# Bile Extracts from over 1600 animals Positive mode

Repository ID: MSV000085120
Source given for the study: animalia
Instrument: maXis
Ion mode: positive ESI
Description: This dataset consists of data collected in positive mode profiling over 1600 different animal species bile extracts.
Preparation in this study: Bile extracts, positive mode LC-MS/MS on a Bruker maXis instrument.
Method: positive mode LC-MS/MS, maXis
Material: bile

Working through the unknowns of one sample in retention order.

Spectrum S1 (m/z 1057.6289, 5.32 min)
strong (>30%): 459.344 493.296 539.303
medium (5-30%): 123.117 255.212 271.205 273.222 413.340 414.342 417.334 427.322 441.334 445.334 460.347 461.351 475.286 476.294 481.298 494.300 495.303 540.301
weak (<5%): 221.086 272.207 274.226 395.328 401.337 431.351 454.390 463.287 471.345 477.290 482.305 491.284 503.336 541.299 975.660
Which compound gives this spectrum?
Best ion formula, uncertain: C52H96N2NaO14P2+. This ion alone may not settle the call.
Fragment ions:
  123.117 = C9H15+
  273.222 = C19H29O+

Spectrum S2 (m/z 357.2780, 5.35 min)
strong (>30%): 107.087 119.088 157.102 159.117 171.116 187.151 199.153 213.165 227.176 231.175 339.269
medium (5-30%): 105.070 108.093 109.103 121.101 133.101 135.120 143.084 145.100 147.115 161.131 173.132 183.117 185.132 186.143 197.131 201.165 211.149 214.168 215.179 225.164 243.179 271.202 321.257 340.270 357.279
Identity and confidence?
C24H37O2+; most likely C24H40O4 as [M+H-2H2O]+. No structure assigned. Class: Steroids and steroid derivatives.
Fragment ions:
  105.070 = C8H9+
  107.087 = C8H11+
  121.101 = C9H13+
  133.101 = C10H13+
  145.100 = C11H13+
  147.115 = C11H15+
  157.102 = C12H13+
  159.117 = C12H15+
  161.131 = C12H17+
  171.116 = C13H15+
  173.132 = C13H17+
  183.117 = C14H15+
  185.132 = C14H17+
  197.131 = C15H17+
  201.165 = C15H21+
  211.149 = C16H19+
  213.165 = C16H21+
  215.179 = C16H23+
  225.164 = C17H21+
  231.175 = C16H23O+
  321.257 = C24H33+ (loss of 2 H2O)
  339.269 = C24H35O+ (loss of H2O)
  357.279 = C24H37O2+ (precursor)
Possible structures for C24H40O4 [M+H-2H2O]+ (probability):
  3alpha,7alpha,12alpha-Trihydroxy-5beta-cholan-24-al, CC(CCC=O)C1CCC2C3C(O)CC4CC(O)CCC4(C)C3CC(O)C12C: 0.46
  CC1OC1C(C)C1CCC2C3C(O)CC4CC(O)CCC4(C)C3CC(O)C12C: 0.04
  other: 0.50

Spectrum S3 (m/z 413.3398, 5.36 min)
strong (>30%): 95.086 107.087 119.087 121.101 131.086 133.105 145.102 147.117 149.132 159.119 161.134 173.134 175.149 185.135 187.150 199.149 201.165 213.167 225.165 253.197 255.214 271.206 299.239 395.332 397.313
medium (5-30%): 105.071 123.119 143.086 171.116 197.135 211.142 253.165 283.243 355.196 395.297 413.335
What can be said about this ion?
Best ion formula, uncertain: C28H45O2+. Class: Steroids and steroid derivatives.
Fragment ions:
  95.086 = C7H11+
  107.087 = C8H11+
  121.101 = C9H13+
  131.086 = C10H11+
  143.086 = C11H11+
  145.102 = C11H13+
  147.117 = C11H15+
  149.132 = C11H17+
  161.134 = C12H17+
  171.116 = C13H15+
  175.149 = C13H19+
  199.149 = C15H19+
  201.165 = C15H21+
  225.165 = C17H21+
  253.197 = C19H25+
  271.206 = C19H27O+
  283.243 = C21H31+
  299.239 = C21H31O+
  395.332 = C28H43O+ (loss of H2O)
  397.313 = C27H41O2+ (loss of CH4)

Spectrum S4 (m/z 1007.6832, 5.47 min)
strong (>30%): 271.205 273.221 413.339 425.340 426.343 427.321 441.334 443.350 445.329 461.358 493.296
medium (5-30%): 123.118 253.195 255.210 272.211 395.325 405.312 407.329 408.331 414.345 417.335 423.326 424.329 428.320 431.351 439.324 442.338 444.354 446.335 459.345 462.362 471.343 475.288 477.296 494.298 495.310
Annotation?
Tentatively the lipid LPC O-18:3 (C26H50NO6P, [2M+H]+). This ion alone may not settle the call.
Fragment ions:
  123.118 = C9H15+
  273.221 = C19H29O+

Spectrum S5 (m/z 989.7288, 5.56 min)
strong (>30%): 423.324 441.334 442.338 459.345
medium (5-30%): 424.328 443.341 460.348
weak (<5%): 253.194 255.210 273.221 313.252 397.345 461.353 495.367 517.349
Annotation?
C58H101O12+; most likely C29H50O6 as [2M+H]+. No structure assigned. Class: Steroids and steroid derivatives. This ion alone may not settle the call.
Fragment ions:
  273.221 = C19H29O+
  423.324 = C29H43O2+
  441.334 = C29H45O3+
  459.345 = C29H47O4+

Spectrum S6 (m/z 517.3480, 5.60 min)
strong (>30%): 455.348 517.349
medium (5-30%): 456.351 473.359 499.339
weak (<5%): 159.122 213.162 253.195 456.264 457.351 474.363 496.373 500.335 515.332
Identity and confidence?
C29H50NaO6+; most likely C29H50O6 as [M+Na]+. No structure assigned.
Fragment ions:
  455.348 = C28H48NaO3+ (loss of CH2O3)
  473.359 = C28H50NaO4+ (loss of CO2)
  499.339 = C29H48NaO5+ (loss of H2O)
  517.349 = C29H50NaO6+ (precursor)

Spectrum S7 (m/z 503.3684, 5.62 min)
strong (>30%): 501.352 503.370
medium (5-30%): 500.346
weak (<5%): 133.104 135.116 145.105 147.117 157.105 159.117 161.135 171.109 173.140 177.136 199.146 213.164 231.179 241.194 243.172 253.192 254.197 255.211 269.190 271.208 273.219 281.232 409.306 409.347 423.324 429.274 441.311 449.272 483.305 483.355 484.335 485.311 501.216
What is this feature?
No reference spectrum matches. Formula: undetermined. By mass alone: 159.117 C12H15+, 147.117 C11H15+.

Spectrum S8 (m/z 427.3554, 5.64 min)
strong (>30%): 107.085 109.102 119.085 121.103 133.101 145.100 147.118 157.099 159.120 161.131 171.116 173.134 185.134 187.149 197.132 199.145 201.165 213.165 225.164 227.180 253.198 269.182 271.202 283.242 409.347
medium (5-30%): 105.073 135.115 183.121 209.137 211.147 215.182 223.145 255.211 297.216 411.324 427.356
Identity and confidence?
Best ion formula, uncertain: C24H47N2O4+. This ion alone may not settle the call.
Fragment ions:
  107.085 = C8H11+
  109.102 = C8H13+
  119.085 = C9H11+
  133.101 = C10H13+
  145.100 = C11H13+
  161.131 = C12H17+
  171.116 = C13H15+
  173.134 = C13H17+
  187.149 = C14H19+
  197.132 = C15H17+
  199.145 = C10H19N2O2+
  201.165 = C15H21+
  211.147 = C16H19+
  213.165 = C16H21+
  223.145 = C12H19N2O2+
  225.164 = C17H21+
  227.180 = C17H23+
  271.202 = C14H27N2O3+
  283.242 = C21H31+
  297.216 = C16H29N2O3+
  411.324 = C23H43N2O4+ (loss of CH4)
  427.356 = C24H47N2O4+ (precursor)

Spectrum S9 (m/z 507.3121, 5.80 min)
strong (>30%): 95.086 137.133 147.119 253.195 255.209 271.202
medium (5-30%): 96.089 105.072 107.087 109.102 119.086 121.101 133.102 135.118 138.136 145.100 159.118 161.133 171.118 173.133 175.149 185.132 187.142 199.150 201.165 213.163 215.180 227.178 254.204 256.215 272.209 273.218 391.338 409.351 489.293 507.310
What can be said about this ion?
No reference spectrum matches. Formula: undetermined. By mass alone: 173.133 C13H17+, 161.133 C12H17+, 137.133 C10H17+, 135.118 C10H15+, 121.101 C9H13+, 109.102 C8H13+, 95.086 C7H11+.

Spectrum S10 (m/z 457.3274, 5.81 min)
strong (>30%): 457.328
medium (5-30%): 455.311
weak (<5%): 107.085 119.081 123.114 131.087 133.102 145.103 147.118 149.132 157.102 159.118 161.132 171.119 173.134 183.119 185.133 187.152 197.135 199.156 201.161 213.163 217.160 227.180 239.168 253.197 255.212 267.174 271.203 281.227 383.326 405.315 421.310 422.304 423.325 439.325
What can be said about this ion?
Ion formula C29H45O4+; adduct and structure open. This scan alone may not settle the call.

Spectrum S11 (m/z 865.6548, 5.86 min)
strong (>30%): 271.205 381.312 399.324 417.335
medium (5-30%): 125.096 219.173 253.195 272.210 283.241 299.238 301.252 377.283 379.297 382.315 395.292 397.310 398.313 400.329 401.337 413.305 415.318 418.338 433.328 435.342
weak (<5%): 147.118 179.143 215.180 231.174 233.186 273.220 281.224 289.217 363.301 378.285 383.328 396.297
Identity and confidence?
Best ion formula, uncertain: C54H89O8+. This scan alone may not settle the call.
Fragment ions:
  125.096 = C8H13O+
  215.180 = C16H23+
  219.173 = C15H23O+
  231.174 = C16H23O+
  253.195 = C19H25+
  271.205 = C19H27O+
  273.220 = C19H29O+
  281.224 = C21H29+
  283.241 = C21H31+
  299.238 = C21H31O+
  301.252 = C21H33O+
  363.301 = C27H39+
  377.283 = C27H37O+
  379.297 = C27H39O+
  381.312 = C27H41O+
  383.328 = C27H43O+
  395.292 = C27H39O2+
  397.310 = C27H41O2+
  399.324 = C27H43O2+
  413.305 = C27H41O3+
  415.318 = C27H43O3+
  417.335 = C27H45O3+
  433.328 = C27H45O4+

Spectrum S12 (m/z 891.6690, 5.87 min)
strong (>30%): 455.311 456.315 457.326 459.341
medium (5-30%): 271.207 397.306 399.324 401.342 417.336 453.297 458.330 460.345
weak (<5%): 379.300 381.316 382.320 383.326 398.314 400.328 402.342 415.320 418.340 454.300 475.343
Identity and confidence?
Best ion formula, uncertain: C54H92NaO8+.
Fragment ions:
  271.207 = C19H27O+
  459.341 = C27H48NaO4+

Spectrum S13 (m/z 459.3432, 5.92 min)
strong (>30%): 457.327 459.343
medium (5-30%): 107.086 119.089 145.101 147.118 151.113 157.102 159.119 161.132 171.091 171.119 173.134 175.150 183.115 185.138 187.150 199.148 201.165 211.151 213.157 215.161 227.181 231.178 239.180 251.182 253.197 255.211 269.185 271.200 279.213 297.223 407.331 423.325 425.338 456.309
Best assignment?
Ion formula C29H47O4+; adduct and structure open. This scan alone may not settle the call.

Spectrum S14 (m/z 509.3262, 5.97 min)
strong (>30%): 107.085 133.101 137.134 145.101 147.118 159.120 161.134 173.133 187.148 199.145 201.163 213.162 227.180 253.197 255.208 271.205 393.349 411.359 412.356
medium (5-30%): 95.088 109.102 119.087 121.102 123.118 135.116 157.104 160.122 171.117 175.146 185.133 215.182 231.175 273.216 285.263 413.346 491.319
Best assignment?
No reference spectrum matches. Formula: undetermined. Losses from the precursor: H2O to 491.319. By mass alone: 145.101 C11H13+, 133.101 C10H13+, 123.118 C9H15+, 121.102 C9H13+, 109.102 C8H13+.

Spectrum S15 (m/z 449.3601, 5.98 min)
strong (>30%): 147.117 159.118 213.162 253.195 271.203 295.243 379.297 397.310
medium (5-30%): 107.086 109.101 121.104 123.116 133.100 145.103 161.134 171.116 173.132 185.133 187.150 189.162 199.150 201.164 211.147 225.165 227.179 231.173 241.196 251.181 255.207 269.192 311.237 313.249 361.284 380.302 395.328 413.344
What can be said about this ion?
Best ion formula, uncertain: C28H49O4+.
Fragment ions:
  107.086 = C8H11+
  109.101 = C8H13+
  123.116 = C9H15+
  133.100 = C10H13+
  147.117 = C11H15+
  159.118 = C12H15+
  161.134 = C12H17+
  171.116 = C13H15+
  173.132 = C13H17+
  185.133 = C14H17+
  189.162 = C14H21+
  199.150 = C15H19+
  201.164 = C15H21+
  211.147 = C16H19+
  213.162 = C16H21+
  225.165 = C17H21+
  227.179 = C17H23+
  231.173 = C16H23O+
  241.196 = C18H25+
  379.297 = C27H39O+ (loss of CH10O3)
  395.328 = C28H43O+ (loss of 3 H2O)
  397.310 = C27H41O2+ (loss of CH8O2)
  413.344 = C28H45O2+ (loss of 2 H2O)

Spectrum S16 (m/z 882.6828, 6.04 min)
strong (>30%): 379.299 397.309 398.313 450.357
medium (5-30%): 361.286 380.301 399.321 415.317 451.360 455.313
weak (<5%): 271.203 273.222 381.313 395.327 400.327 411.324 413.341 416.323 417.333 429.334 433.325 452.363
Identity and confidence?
C54H92NO8+; most likely C27H44O4 as [2M+NH4]+. No structure assigned. Class: Steroids and steroid derivatives. This ion alone may not settle the call.
Fragment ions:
  361.286 = C27H37+
  379.299 = C27H39O+
  381.313 = C27H41O+
  395.327 = C28H43O+
  397.309 = C27H41O2+
  399.321 = C27H43O2+
  413.341 = C28H45O2+
  415.317 = C27H43O3+
  450.357 = C27H48NO4+
  455.313 = C29H43O4+
